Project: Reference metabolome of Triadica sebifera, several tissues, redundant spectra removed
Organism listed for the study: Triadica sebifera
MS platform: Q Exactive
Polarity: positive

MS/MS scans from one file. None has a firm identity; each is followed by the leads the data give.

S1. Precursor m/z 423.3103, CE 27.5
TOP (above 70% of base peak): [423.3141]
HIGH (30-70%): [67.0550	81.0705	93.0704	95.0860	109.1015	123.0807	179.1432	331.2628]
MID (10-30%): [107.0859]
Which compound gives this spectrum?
By mass alone: 123.0807 C8H11O+, 109.1015 C8H13+, 107.0859 C8H11+, 95.0860 C7H11+, 93.0704 C7H9+.

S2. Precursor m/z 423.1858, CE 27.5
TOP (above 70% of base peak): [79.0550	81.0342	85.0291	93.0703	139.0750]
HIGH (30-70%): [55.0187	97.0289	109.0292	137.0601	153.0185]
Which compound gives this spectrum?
Tentative composition C18H31O11+. (p = 0.80).
Peak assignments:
  m/z 55.0187 C3H3O+
  m/z 79.0550 C6H7+
  m/z 81.0342 C5H5O+
  m/z 85.0291 C4H5O2+
  m/z 93.0703 C7H9+
  m/z 97.0289 C5H5O2+
  m/z 109.0292 C6H5O2+
  m/z 137.0601 C8H9O2+
  m/z 139.0750 C8H11O2+
  m/z 153.0185 C7H5O4+

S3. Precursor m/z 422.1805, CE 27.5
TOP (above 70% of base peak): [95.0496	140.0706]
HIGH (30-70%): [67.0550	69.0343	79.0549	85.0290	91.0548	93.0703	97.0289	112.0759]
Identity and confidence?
Tentative composition C21H28NO8+. (p = 0.83).
Peak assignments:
  m/z 67.0550 C5H7+
  m/z 69.0343 C4H5O+
  m/z 79.0549 C6H7+
  m/z 85.0290 C4H5O2+
  m/z 91.0548 C7H7+
  m/z 93.0703 C7H9+
  m/z 95.0496 C6H7O+
  m/z 97.0289 C5H5O2+
  m/z 112.0759 C6H10NO+
  m/z 140.0706 C7H10NO2+

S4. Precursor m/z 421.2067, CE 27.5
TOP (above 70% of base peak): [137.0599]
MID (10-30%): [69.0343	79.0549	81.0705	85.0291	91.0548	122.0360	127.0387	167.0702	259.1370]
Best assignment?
Tentative composition C19H33O10+. (p = 0.78).
Peak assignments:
  m/z 69.0343 C4H5O+
  m/z 79.0549 C6H7+
  m/z 81.0705 C6H9+
  m/z 85.0291 C4H5O2+
  m/z 91.0548 C7H7+
  m/z 122.0360 C7H6O2+•
  m/z 127.0387 C6H7O3+
  m/z 137.0599 C8H9O2+
  m/z 167.0702 C9H11O3+

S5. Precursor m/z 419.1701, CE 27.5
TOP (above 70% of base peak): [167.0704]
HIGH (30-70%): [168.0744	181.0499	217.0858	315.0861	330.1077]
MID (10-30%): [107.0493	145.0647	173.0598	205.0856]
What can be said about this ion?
Likely syringaresinol, COc1cc(C2OCC3C(c4cc(OC)c(O)c(OC)c4)OCC23)cc(OC)c1O or a close isomer (C22H26O8, [M+H]+). (p = 0.74).
Candidates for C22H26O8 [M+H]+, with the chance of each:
  46% syringaresinol, COc1cc(C2OCC3C(c4cc(OC)c(O)c(OC)c4)OCC23)cc(OC)c1O
  54% other
Peak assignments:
  m/z 107.0493 C7H7O+
  m/z 145.0647 C10H9O+
  m/z 167.0704 C9H11O3+
  m/z 173.0598 C11H9O2+
  m/z 181.0499 C9H9O4+
  m/z 205.0856 C12H13O3+
  m/z 217.0858 C13H13O3+
  m/z 315.0861 C17H15O6+

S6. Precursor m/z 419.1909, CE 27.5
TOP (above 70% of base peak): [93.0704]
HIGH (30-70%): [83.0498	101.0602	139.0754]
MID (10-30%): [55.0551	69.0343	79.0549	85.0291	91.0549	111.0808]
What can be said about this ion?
Ion C19H31O10+, likely [M+H]+ of C19H30O10; structure open. (p = 0.72).
Peak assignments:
  m/z 55.0551 C4H7+
  m/z 69.0343 C4H5O+
  m/z 79.0549 C6H7+
  m/z 83.0498 C5H7O+
  m/z 85.0291 C4H5O2+
  m/z 91.0549 C7H7+
  m/z 93.0704 C7H9+
  m/z 101.0602 C5H9O2+
  m/z 111.0808 C7H11O+
  m/z 139.0754 C8H11O2+

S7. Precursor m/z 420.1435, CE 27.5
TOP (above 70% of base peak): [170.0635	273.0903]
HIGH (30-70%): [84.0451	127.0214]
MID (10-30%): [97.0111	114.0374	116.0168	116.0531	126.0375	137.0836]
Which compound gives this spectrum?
Candidate ion formulas, none certain: C16H26N3O8S+ 0.43.

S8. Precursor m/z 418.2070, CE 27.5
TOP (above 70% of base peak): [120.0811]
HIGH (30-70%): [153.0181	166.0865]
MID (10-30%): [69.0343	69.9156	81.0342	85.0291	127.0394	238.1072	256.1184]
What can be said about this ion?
Tentative composition C19H32NO9+. (p = 0.59).
Peak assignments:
  m/z 69.0343 C4H5O+
  m/z 81.0342 C5H5O+
  m/z 85.0291 C4H5O2+
  m/z 120.0811 C8H10N+
  m/z 127.0394 C6H7O3+
  m/z 153.0181 C7H5O4+
  m/z 166.0865 C9H12NO2+
  m/z 238.1072 C12H16NO4+
  m/z 256.1184 C12H18NO5+
